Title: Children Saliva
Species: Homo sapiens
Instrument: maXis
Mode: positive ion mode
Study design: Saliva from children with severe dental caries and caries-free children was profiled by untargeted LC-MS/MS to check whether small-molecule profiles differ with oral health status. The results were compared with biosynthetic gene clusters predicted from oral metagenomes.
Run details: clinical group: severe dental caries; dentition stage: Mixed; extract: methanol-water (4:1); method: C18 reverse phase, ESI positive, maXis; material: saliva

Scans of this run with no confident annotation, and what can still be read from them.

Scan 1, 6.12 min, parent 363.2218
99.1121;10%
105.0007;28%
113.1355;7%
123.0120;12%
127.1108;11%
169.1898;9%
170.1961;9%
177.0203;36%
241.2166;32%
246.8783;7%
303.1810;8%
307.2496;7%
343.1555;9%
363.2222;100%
Tentative composition C18H35O5S+. This scan alone may not settle the call.

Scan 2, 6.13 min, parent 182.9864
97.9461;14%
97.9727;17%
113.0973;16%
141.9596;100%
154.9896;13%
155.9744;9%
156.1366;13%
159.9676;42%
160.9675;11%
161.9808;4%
Likely iron adduct ion: FeC5H7N2O2+. Estimated probability 0.70.

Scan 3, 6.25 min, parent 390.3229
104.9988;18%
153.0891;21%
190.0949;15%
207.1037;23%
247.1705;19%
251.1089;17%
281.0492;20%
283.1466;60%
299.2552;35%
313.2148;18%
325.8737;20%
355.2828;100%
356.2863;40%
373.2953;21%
Tentative composition C21H44NO5+. Much of the strong signal is not assigned to this ion.

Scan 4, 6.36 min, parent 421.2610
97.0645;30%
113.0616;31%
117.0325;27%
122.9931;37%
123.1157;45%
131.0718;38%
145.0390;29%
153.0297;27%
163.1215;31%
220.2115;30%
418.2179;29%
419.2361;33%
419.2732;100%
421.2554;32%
Unknown.

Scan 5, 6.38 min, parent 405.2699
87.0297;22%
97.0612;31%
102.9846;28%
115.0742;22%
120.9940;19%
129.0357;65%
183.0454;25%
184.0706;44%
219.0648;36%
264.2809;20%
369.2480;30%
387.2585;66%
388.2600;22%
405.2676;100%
Neutral losses: H2O to 387.2585, 2 H2O to 369.2480.

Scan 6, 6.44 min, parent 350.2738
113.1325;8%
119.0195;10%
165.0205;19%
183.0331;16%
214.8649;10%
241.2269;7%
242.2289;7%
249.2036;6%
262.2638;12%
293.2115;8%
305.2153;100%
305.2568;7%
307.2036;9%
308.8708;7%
Neutral losses: C2H7N to 305.2153. Low-mass fragments fit 113.1325 C8H17+.

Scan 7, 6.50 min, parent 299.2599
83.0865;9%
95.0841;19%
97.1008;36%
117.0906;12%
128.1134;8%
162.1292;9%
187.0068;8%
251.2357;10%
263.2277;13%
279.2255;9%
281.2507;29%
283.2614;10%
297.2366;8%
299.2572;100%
Tentatively the lipid FA 18:1;O (C18H34O3, [M+H]+).

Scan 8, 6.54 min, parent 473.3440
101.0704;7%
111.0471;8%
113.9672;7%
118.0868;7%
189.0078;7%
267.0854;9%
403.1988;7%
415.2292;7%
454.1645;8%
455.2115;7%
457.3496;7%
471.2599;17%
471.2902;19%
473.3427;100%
Low-mass fragments fit 118.0868 C5H12NO2+, 101.0704 C4H9N2O+.

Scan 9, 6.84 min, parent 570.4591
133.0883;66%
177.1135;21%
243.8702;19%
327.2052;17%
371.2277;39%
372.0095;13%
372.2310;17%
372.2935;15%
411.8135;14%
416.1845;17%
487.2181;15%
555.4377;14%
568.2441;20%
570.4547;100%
Tentative composition C29H64NO9+.

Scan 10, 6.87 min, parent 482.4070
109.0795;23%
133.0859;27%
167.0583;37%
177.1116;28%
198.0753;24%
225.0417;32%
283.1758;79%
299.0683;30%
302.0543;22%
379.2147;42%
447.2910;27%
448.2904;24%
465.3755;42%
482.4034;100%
Tentative composition C25H56NO7+. The call may need more than this one scan.

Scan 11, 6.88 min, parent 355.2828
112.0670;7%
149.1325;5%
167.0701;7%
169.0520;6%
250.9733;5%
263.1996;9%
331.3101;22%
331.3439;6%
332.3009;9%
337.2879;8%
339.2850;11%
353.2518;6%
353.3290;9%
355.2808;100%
Low-mass fragments fit 149.1325 C11H17+.

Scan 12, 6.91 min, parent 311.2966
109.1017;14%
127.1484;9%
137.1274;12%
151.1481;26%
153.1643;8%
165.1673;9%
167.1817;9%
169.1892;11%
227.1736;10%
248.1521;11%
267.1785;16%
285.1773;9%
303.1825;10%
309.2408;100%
Low-mass fragments fit 153.1643 C11H21+, 151.1481 C11H19+, 127.1484 C9H19+, 109.1017 C8H13+.

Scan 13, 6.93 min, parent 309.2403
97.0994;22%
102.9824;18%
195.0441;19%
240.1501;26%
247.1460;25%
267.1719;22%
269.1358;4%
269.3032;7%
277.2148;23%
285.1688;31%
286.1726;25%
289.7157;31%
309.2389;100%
Tentative composition C17H34NaO3+. Another ion of the same compound would help confirm this.

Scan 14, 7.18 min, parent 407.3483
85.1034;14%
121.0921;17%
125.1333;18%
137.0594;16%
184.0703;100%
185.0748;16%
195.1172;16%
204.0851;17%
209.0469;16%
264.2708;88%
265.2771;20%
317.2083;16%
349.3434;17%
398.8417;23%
Low-mass fragments fit 125.1333 C9H17+.

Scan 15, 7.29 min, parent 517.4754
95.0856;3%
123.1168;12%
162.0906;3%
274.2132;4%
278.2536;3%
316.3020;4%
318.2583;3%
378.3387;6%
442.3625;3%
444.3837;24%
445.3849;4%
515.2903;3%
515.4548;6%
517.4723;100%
Low-mass fragments fit 123.1168 C9H15+, 95.0856 C7H11+. Ranked ion formulas (unconfirmed): C33H61N2O2+ (score 0.13, explains 53%).

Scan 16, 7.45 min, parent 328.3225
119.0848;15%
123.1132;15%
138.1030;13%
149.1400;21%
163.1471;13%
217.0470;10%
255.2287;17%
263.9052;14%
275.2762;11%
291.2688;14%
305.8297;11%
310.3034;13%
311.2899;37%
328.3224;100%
Ion formula C20H42NO2+; adduct and structure open. This scan alone may not settle the call.

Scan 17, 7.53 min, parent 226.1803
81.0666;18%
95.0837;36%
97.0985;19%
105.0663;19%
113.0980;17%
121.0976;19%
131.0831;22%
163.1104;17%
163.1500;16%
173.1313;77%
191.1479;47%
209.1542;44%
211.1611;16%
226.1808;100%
Likely formula C13H23NO2 ([M+H]+, ion C13H24NO2+). Much of the strong signal is not assigned to this ion.

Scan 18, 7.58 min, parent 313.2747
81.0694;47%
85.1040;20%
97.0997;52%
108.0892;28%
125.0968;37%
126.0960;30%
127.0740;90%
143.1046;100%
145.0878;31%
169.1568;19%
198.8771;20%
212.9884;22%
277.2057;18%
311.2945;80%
Tentative composition C19H37O3+. Much of the strong signal is not assigned to this ion.

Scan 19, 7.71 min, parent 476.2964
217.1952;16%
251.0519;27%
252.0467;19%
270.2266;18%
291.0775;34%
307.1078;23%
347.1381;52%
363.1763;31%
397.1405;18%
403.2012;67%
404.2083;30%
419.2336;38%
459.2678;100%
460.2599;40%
Neutral losses: NH3 to 459.2678.

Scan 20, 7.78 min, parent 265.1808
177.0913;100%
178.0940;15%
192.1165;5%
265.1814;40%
Tentative composition C16H25O3+. This scan alone may not settle the call. Estimated probability 0.72.
Assigned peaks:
- 177.0913 = C11H13O2+ loss of C5H12O
- 265.1814 = C16H25O3+ (precursor)

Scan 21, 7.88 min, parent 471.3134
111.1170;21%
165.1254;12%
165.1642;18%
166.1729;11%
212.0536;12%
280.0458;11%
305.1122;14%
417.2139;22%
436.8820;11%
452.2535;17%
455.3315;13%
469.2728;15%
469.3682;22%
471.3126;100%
Low-mass fragments fit 165.1642 C12H21+, 111.1170 C8H15+.

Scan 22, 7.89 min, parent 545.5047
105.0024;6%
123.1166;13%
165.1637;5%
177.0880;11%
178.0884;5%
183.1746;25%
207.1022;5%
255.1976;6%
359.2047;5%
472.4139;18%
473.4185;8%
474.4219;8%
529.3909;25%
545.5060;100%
Low-mass fragments fit 165.1637 C12H21+, 123.1166 C9H15+.

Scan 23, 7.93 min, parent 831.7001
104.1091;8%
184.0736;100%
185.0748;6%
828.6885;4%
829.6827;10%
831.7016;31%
Tentatively the lipid SM 42:1;O3 (C47H95N2O7P, [M+H]+). This scan alone may not settle the call. Estimated probability 0.69.
Assigned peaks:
- 184.0736 = C5H15NO4P+
- 831.7016 = C47H96N2O7P+ (precursor)

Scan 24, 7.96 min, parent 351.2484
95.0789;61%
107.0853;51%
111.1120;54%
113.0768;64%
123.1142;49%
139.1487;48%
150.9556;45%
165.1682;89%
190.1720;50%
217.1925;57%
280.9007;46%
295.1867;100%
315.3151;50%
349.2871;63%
Neutral losses: C4H8 to 295.1867. Low-mass fragments fit 139.1487 C10H19+, 107.0853 C8H11+.

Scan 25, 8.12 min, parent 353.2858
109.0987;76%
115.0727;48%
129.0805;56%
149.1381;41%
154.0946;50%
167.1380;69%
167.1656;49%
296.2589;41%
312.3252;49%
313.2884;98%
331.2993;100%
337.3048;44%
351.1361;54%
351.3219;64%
Unassigned.

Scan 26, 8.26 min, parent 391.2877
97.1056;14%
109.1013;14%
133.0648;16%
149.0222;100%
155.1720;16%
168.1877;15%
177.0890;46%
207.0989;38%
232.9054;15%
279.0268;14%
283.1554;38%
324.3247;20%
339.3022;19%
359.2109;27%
Ion formula C24H39O4+; adduct and structure open. This scan alone may not settle the call. Much of the strong signal is not assigned to this ion.

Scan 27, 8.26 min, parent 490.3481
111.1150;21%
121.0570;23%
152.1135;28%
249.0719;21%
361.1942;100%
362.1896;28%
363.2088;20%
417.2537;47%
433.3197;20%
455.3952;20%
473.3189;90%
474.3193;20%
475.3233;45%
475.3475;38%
Tentative composition C29H49NO3P+. This scan alone may not settle the call.

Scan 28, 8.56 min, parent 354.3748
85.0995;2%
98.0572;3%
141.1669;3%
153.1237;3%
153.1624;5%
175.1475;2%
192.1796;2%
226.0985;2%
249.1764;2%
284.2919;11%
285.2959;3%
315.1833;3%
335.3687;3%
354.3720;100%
Tentative composition C23H48NO+. This scan alone may not settle the call.

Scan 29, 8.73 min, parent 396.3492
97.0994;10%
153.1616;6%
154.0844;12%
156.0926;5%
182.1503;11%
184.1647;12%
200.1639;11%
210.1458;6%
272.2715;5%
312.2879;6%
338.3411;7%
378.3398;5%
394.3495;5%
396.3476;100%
Tentative composition C24H46NO3+.
